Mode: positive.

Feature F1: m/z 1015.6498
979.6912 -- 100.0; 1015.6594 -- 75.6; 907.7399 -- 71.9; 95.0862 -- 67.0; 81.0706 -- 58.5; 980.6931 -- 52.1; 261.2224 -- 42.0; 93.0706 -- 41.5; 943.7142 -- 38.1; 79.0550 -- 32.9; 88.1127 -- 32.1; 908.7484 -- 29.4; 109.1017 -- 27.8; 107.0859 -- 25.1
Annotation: Small ions: 109.1017 C8H13+, 107.0859 C8H11+, 95.0862 C7H11+, 93.0706 C7H9+, 88.1127 C5H14N+, 81.0706 C6H9+, 79.0550 C6H7+. Observed at 923 s.

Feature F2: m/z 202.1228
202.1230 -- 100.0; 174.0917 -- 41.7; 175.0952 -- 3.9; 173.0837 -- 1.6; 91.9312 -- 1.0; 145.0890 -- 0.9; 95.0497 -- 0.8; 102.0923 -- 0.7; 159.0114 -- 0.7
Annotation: Tentatively 6-ethoxy-2,4-dimethylquinoline, CCOc1ccc2nc(C)cc(C)c2c1 (C13H15NO, [M+H]+). Observed at 925 s.
Ranked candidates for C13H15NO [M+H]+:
  66% 6-ethoxy-2,4-dimethylquinoline, CCOc1ccc2nc(C)cc(C)c2c1
  34% other
Assigned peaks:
  m/z 202.1230 C13H16NO+ (precursor)
  m/z 174.0917 C11H12NO+ loss of C2H4

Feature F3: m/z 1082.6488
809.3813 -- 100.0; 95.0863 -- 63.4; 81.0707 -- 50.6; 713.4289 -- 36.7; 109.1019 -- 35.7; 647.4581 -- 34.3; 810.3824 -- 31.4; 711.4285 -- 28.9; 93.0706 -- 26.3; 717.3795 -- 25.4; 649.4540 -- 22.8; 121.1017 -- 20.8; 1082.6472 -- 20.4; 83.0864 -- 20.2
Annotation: Small ions: 121.1017 C9H13+, 109.1019 C8H13+, 95.0863 C7H11+, 93.0706 C7H9+, 83.0864 C6H11+, 81.0707 C6H9+. Observed at 925 s.

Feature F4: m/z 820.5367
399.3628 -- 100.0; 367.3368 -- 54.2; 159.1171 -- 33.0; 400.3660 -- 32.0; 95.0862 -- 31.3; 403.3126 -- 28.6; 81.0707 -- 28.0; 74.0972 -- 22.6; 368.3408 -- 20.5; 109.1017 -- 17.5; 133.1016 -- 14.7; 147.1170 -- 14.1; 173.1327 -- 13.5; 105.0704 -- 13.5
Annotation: Small ions: 159.1171 C12H15+, 133.1016 C10H13+, 109.1017 C8H13+, 105.0704 C8H9+, 95.0862 C7H11+, 81.0707 C6H9+, 74.0972 C4H12N+. Observed at 927 s.

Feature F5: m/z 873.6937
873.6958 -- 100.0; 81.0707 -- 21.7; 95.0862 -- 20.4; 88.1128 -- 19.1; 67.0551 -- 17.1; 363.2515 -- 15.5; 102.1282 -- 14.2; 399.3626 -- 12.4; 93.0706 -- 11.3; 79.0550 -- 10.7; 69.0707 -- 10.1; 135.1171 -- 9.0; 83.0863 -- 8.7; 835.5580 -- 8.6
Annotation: Best ion formula, uncertain: C55H94NaO6+. Observed at 933 s.
Assigned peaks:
  m/z 873.6958 C55H94NaO6+ (precursor)
  m/z 363.2515 C20H36NaO4+
  m/z 135.1171 C10H15+
  m/z 95.0862 C7H11+
  m/z 93.0706 C7H9+
  m/z 83.0863 C6H11+
  m/z 81.0707 C6H9+
  m/z 79.0550 C6H7+
  m/z 69.0707 C5H9+
  m/z 67.0551 C5H7+

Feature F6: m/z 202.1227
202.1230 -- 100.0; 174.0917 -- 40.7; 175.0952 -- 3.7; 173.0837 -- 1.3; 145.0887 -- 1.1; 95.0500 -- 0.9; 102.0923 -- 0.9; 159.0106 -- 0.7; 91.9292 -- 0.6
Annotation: Tentatively 6-ethoxy-2,4-dimethylquinoline, CCOc1ccc2nc(C)cc(C)c2c1 (C13H15NO, [M+H]+). Observed at 934 s.
Ranked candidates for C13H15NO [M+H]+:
  66% 6-ethoxy-2,4-dimethylquinoline, CCOc1ccc2nc(C)cc(C)c2c1
  34% other
Assigned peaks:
  m/z 202.1230 C13H16NO+ (precursor)
  m/z 174.0917 C11H12NO+ loss of C2H4

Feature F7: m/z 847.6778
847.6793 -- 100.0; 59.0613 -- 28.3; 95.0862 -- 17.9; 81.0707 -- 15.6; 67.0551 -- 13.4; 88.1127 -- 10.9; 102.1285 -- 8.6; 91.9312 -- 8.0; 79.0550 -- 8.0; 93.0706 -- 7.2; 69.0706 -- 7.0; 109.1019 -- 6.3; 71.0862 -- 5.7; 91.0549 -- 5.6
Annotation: Best ion formula, uncertain: C53H92NaO6+. Observed at 941 s.
Assigned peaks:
  m/z 847.6793 C53H92NaO6+ (precursor)
  m/z 109.1019 C8H13+
  m/z 95.0862 C7H11+
  m/z 93.0706 C7H9+
  m/z 91.0549 C7H7+
  m/z 81.0707 C6H9+
  m/z 79.0550 C6H7+
  m/z 71.0862 C5H11+
  m/z 69.0706 C5H9+
  m/z 67.0551 C5H7+

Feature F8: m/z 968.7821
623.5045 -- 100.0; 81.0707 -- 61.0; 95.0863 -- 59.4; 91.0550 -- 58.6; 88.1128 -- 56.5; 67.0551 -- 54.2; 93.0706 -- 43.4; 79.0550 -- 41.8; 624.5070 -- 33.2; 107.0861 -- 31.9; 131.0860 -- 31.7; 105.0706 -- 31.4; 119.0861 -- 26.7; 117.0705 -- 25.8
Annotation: Small ions: 131.0860 C10H11+, 119.0861 C9H11+, 117.0705 C9H9+, 107.0861 C8H11+, 105.0706 C8H9+, 95.0863 C7H11+, 93.0706 C7H9+, 91.0550 C7H7+, 88.1128 C5H14N+, 81.0707 C6H9+, 79.0550 C6H7+, 67.0551 C5H7+. Observed at 943 s.

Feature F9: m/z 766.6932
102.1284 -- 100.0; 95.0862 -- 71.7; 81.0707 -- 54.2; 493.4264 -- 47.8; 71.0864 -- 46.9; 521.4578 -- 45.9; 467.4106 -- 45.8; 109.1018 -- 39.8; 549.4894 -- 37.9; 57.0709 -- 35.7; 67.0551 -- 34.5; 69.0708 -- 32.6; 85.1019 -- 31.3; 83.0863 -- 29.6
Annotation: Best ion formula, uncertain: C47H92NO6+. Likely class: Glycerolipids. Observed at 944 s.
Assigned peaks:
  m/z 549.4894 C35H65O4+
  m/z 521.4578 C33H61O4+
  m/z 493.4264 C31H57O4+
  m/z 467.4106 C29H55O4+
  m/z 109.1018 C8H13+
  m/z 95.0862 C7H11+
  m/z 85.1019 C6H13+
  m/z 83.0863 C6H11+
  m/z 81.0707 C6H9+
  m/z 71.0864 C5H11+
  m/z 69.0708 C5H9+
  m/z 67.0551 C5H7+
  m/z 57.0709 C4H9+

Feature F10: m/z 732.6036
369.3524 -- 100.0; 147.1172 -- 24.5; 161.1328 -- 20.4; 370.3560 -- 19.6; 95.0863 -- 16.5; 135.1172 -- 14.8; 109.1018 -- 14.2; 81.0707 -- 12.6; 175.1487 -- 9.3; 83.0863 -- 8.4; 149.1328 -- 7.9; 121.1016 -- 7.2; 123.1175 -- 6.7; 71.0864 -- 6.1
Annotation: Small ions: 161.1328 C12H17+, 149.1328 C11H17+, 147.1172 C11H15+, 135.1172 C10H15+, 123.1175 C9H15+, 121.1016 C9H13+, 109.1018 C8H13+, 95.0863 C7H11+, 83.0863 C6H11+, 81.0707 C6H9+, 71.0864 C5H11+. Ranked ion formulas (unconfirmed): C41H82NO9+ (94% of fragment height). Observed at 952 s.

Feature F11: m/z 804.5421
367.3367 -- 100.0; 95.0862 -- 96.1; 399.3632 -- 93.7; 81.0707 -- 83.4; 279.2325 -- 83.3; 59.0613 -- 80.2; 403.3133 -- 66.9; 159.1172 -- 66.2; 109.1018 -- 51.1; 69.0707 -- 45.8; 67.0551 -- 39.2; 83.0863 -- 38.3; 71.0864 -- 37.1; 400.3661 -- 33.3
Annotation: Small ions: 159.1172 C12H15+, 109.1018 C8H13+, 95.0862 C7H11+, 83.0863 C6H11+, 81.0707 C6H9+, 71.0864 C5H11+, 69.0707 C5H9+, 67.0551 C5H7+, 59.0613 C2H7N2+. Observed at 952 s.

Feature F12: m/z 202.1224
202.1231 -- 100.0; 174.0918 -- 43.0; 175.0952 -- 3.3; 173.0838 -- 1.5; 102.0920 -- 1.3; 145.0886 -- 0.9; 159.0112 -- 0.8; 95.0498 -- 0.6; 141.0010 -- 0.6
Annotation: Tentatively 6-ethoxy-2,4-dimethylquinoline, CCOc1ccc2nc(C)cc(C)c2c1 (C13H15NO, [M+H]+). Observed at 954 s.
Ranked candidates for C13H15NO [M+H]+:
  66% 6-ethoxy-2,4-dimethylquinoline, CCOc1ccc2nc(C)cc(C)c2c1
  34% other
Assigned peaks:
  m/z 202.1231 C13H16NO+ (precursor)
  m/z 174.0918 C11H12NO+ loss of C2H4

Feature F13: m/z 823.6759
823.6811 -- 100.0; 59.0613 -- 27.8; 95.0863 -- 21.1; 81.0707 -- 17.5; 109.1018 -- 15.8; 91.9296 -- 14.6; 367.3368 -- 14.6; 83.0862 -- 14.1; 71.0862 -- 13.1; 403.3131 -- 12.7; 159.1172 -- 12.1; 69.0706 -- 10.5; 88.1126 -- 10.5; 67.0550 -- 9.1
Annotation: Small ions: 159.1172 C12H15+, 109.1018 C8H13+, 95.0863 C7H11+, 88.1126 C5H14N+, 83.0862 C6H11+, 81.0707 C6H9+, 71.0862 C5H11+, 69.0706 C5H9+, 67.0550 C5H7+, 59.0613 C2H7N2+. Observed at 955 s.

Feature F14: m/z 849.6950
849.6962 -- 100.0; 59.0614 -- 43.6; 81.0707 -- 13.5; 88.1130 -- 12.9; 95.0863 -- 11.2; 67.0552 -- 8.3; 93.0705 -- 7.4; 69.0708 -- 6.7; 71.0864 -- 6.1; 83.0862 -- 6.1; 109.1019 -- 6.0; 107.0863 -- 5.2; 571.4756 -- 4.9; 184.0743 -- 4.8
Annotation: The ion is C53H94NaO6+. Likely class: Glycerolipids. Observed at 960 s.
Assigned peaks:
  m/z 849.6962 C53H94NaO6+ (precursor)
  m/z 184.0743 C9H12O4+•
  m/z 109.1019 C8H13+
  m/z 107.0863 C8H11+
  m/z 95.0863 C7H11+
  m/z 93.0705 C7H9+
  m/z 83.0862 C6H11+
  m/z 81.0707 C6H9+
  m/z 71.0864 C5H11+
  m/z 69.0708 C5H9+
  m/z 67.0552 C5H7+

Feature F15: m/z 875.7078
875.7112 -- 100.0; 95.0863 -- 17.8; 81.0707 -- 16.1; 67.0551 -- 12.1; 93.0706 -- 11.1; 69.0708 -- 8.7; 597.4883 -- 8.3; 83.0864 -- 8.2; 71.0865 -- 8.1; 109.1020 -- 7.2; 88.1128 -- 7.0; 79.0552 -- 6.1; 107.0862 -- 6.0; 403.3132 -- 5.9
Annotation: Best ion formula, uncertain: C55H96NaO6+. Observed at 961 s.
Assigned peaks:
  m/z 875.7112 C55H96NaO6+ (precursor)
  m/z 109.1020 C8H13+
  m/z 107.0862 C8H11+
  m/z 95.0863 C7H11+
  m/z 93.0706 C7H9+
  m/z 83.0864 C6H11+
  m/z 81.0707 C6H9+
  m/z 79.0552 C6H7+
  m/z 71.0865 C5H11+
  m/z 69.0708 C5H9+
  m/z 67.0551 C5H7+

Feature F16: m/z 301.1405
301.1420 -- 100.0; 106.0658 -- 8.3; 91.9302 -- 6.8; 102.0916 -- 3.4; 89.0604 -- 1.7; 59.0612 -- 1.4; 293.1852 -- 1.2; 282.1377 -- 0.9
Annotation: Best ion formula, uncertain: C16H22NaO4+. A better scan would help confirm this. Observed at 961 s.

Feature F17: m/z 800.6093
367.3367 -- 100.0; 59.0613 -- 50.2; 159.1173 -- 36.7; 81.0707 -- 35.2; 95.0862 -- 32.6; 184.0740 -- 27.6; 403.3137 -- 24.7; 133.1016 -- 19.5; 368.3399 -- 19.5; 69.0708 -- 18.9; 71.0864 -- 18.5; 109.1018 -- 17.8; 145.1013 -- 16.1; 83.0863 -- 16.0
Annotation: Small ions: 159.1173 C12H15+, 133.1016 C10H13+, 109.1018 C8H13+, 95.0862 C7H11+, 83.0863 C6H11+, 81.0707 C6H9+, 71.0864 C5H11+, 69.0708 C5H9+, 59.0613 C2H7N2+. Observed at 965 s.

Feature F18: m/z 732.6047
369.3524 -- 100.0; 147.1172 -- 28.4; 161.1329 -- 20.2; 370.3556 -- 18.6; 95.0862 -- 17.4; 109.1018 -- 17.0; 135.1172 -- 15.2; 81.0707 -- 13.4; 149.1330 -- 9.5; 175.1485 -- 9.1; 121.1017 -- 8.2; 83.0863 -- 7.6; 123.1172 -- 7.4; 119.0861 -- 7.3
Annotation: Small ions: 161.1329 C12H17+, 149.1330 C11H17+, 147.1172 C11H15+, 135.1172 C10H15+, 123.1172 C9H15+, 121.1017 C9H13+, 119.0861 C9H11+, 109.1018 C8H13+, 95.0862 C7H11+, 83.0863 C6H11+, 81.0707 C6H9+. Observed at 969 s.

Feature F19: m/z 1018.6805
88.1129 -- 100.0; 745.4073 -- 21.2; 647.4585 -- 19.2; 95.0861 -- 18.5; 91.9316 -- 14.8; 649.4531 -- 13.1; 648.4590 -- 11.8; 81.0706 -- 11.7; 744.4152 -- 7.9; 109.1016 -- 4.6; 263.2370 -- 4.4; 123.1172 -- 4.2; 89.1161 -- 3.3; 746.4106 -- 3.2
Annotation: Small ions: 95.0861 C7H11+, 88.1129 C5H14N+, 81.0706 C6H9+. Observed at 971 s.

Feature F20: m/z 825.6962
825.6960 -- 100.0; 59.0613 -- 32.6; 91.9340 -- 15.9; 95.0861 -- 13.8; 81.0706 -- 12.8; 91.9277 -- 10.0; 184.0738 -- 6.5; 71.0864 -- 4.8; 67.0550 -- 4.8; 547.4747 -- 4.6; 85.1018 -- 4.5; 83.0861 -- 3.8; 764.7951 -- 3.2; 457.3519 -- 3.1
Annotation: Best ion formula, uncertain: C51H94NaO6+. A better scan would help confirm this. Observed at 976 s.

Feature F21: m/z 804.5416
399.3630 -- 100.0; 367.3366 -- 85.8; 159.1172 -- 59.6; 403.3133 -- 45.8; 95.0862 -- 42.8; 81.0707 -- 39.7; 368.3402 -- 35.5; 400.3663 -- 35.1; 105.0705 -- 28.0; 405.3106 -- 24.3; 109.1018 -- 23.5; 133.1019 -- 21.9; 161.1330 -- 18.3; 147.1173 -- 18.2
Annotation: Small ions: 161.1330 C12H17+, 159.1172 C12H15+, 147.1173 C11H15+, 133.1019 C10H13+, 109.1018 C8H13+, 105.0705 C8H9+, 95.0862 C7H11+, 81.0707 C6H9+. Observed at 979 s.

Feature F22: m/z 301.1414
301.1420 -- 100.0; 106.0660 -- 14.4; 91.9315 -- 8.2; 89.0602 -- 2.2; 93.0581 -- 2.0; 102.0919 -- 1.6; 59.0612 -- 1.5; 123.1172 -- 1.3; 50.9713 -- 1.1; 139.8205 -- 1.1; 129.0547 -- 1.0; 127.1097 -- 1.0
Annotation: Small ions: 123.1172 C9H15+, 106.0660 C7H8N+, 89.0602 C4H9O2+, 59.0612 C2H7N2+. Observed at 979 s.

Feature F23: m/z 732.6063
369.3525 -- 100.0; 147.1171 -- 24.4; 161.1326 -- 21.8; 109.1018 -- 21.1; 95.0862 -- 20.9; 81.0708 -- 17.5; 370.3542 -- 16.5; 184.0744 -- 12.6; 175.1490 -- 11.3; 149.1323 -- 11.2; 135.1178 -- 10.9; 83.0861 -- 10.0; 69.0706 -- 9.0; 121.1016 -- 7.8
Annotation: Small ions: 147.1171 C11H15+, 135.1178 C10H15+, 121.1016 C9H13+, 109.1018 C8H13+, 95.0862 C7H11+, 83.0861 C6H11+, 81.0708 C6H9+, 69.0706 C5H9+. Observed at 979 s.

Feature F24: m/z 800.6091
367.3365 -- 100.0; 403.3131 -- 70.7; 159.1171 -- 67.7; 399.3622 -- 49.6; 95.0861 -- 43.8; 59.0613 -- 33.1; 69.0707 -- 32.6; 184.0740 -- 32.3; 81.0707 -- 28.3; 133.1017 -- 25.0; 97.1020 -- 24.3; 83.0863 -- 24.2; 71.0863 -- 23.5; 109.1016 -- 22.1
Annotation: Small ions: 159.1171 C12H15+, 133.1017 C10H13+, 109.1016 C8H13+, 97.1020 C7H13+, 95.0861 C7H11+, 83.0863 C6H11+, 81.0707 C6H9+, 71.0863 C5H11+, 69.0707 C5H9+, 59.0613 C2H7N2+. Observed at 986 s.

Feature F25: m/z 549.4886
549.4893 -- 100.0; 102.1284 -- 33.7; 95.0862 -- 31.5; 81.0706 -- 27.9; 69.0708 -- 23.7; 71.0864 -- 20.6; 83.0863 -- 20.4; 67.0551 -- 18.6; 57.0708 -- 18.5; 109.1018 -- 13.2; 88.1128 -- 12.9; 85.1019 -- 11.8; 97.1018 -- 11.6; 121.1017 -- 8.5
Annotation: The ion is C35H65O4+. Likely class: Glycerolipids. A better scan would help confirm this. Observed at 986 s.
Assigned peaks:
  m/z 549.4893 C35H65O4+ (precursor)
  m/z 121.1017 C9H13+
  m/z 109.1018 C8H13+
  m/z 97.1018 C7H13+
  m/z 95.0862 C7H11+
  m/z 85.1019 C6H13+
  m/z 83.0863 C6H11+
  m/z 81.0706 C6H9+
  m/z 71.0864 C5H11+
  m/z 69.0708 C5H9+
  m/z 67.0551 C5H7+
  m/z 57.0708 C4H9+

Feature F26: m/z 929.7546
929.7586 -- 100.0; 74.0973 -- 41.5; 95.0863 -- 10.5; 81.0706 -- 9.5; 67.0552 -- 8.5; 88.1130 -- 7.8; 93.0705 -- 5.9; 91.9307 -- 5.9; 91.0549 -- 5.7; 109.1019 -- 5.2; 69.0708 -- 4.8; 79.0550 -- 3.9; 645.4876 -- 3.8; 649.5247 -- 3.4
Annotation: Best ion formula, uncertain: C59H102NaO6+. Observed at 987 s.

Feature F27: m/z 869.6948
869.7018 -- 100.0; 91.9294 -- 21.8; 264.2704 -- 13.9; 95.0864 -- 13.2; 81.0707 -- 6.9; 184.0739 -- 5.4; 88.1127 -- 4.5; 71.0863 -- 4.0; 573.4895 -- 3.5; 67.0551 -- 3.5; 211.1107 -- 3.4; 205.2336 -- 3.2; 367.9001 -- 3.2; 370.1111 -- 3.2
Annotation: Best ion formula, uncertain: C53H98KO6+. Another ion of the same compound would help confirm this. Observed at 994 s.

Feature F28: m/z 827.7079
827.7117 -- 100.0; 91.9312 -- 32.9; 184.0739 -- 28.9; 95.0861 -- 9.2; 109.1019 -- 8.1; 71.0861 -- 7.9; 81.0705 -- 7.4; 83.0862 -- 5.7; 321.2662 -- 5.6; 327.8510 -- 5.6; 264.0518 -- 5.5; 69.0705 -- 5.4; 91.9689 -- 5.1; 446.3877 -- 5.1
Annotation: Small ions: 109.1019 C8H13+, 95.0861 C7H11+, 83.0862 C6H11+, 81.0705 C6H9+, 71.0861 C5H11+, 69.0705 C5H9+. Observed at 995 s.

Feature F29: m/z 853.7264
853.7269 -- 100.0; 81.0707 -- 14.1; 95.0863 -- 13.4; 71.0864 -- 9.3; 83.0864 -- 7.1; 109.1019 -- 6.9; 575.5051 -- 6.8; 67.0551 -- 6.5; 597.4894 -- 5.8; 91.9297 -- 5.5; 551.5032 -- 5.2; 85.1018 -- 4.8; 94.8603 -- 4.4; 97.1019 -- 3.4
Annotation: Best ion formula, uncertain: C53H98NaO6+. Observed at 995 s.
Assigned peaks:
  m/z 853.7269 C53H98NaO6+ (precursor)
  m/z 597.4894 C37H66NaO4+
  m/z 109.1019 C8H13+
  m/z 97.1019 C7H13+
  m/z 95.0863 C7H11+
  m/z 85.1018 C6H13+
  m/z 83.0864 C6H11+
  m/z 81.0707 C6H9+
  m/z 71.0864 C5H11+
  m/z 67.0551 C5H7+

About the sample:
Organism: Homo sapiens
MS platform: Q-Exactive
Preparation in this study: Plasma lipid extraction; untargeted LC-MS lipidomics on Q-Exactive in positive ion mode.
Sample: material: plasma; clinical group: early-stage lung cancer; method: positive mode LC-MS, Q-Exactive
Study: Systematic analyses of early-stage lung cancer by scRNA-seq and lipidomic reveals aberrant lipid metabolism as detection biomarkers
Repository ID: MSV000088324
